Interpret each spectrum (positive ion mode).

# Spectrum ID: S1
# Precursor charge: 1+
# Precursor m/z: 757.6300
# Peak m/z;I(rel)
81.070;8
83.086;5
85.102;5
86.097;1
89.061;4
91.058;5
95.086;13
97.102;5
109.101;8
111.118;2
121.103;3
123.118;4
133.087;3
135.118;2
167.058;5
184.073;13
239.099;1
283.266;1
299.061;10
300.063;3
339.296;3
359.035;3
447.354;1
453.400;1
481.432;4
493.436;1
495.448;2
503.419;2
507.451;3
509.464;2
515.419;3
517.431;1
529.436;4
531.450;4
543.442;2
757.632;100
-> Low-mass fragments fit 135.118 C10H15+, 123.118 C9H15+, 121.103 C9H13+, 111.118 C8H15+, 97.102 C7H13+, 89.061 C4H9O2+, 86.097 C5H12N+, 85.102 C6H13+, 83.086 C6H11+. Commonly read as 89.061 (polyethylene glycol unit), though other structures fit. Eluted at 8.1 min.

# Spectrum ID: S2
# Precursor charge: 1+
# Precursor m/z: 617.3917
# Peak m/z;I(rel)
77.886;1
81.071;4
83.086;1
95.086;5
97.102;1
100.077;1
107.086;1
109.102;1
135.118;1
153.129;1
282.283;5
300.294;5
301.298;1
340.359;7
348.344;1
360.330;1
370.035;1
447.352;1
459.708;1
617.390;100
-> Low-mass fragments fit 153.129 C10H17O+, 135.118 C10H15+, 109.102 C8H13+, 107.086 C8H11+, 97.102 C7H13+, 95.086 C7H11+, 83.086 C6H11+, 81.071 C6H9+. Eluted at 8.2 min.

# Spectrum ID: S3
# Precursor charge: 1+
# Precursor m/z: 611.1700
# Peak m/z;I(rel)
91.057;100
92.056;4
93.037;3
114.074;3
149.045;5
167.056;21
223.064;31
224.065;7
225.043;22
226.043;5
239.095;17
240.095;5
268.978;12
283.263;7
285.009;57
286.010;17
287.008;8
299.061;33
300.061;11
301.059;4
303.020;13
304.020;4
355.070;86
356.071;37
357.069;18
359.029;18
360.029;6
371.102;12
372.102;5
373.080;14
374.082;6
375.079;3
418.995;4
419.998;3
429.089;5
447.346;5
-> Likely siloxane background ion. Eluted at 8.2 min.

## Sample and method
MS platform: Q Exactive
Run type: blank
Project: hair follicles propimycin detection
Repository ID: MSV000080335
